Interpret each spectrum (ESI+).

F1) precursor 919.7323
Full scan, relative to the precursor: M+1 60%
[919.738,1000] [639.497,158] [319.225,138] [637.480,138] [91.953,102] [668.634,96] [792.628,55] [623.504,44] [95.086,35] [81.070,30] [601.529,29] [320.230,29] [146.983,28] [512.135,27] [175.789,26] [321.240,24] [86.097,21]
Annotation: Small ions: 95.086 C7H11+, 86.097 C5H12N+, 81.070 C6H9+. Formula: undetermined. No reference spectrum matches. Observed at 17.6 min. Energy setting: 27.5.

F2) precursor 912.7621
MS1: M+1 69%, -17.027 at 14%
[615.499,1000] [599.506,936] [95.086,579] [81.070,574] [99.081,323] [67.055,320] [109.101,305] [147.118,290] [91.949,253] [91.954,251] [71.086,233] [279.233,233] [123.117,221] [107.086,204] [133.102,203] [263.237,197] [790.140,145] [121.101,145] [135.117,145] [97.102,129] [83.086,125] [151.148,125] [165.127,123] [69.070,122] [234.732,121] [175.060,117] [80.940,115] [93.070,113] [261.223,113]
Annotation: Ion formula probably C57H102NO7+. Observed at 17.6 min. Energy setting: 27.5.
Peak formulas, by exact mass: 615.499 C39H67O5+ | 599.506 C39H67O4+ | 279.233 C18H31O2+ | 263.237 C18H31O+ | 261.223 C18H29O+ | 175.060 C7H11O5+ | 165.127 C11H17O+ | 151.148 C11H19+ | 147.118 C11H15+ | 135.117 C10H15+ | 133.102 C10H13+ | 123.117 C9H15+ | 121.101 C9H13+ | 109.101 C8H13+ | 107.086 C8H11+ | 99.081 C6H11O+ | 97.102 C7H13+ | 95.086 C7H11+ | 93.070 C7H9+ | 83.086 C6H11+ | 81.070 C6H9+ | 71.086 C5H11+ | 69.070 C5H9+ | 67.055 C5H7+

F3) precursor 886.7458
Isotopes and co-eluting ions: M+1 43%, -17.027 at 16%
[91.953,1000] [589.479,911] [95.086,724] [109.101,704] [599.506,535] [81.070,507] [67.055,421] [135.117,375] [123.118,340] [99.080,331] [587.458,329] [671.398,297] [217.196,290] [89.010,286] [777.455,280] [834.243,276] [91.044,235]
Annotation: Composition C55H100NO7+; not identified further. Likely class: Glycerolipids. Confidence 0.95. Observed at 17.6 min. Energy setting: 27.5.
Peak formulas, by exact mass: 599.506 C39H67O4+ | 217.196 C16H25+ | 135.117 C10H15+ | 123.118 C9H15+ | 109.101 C8H13+ | 99.080 C6H11O+ | 95.086 C7H11+ | 81.070 C6H9+ | 67.055 C5H7+

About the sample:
Instrument: Thermo Q Exactive Orbitrap
Study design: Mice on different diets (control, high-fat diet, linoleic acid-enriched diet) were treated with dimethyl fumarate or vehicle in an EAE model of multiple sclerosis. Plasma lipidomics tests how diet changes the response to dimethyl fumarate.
Run type: pooled QC
Sample: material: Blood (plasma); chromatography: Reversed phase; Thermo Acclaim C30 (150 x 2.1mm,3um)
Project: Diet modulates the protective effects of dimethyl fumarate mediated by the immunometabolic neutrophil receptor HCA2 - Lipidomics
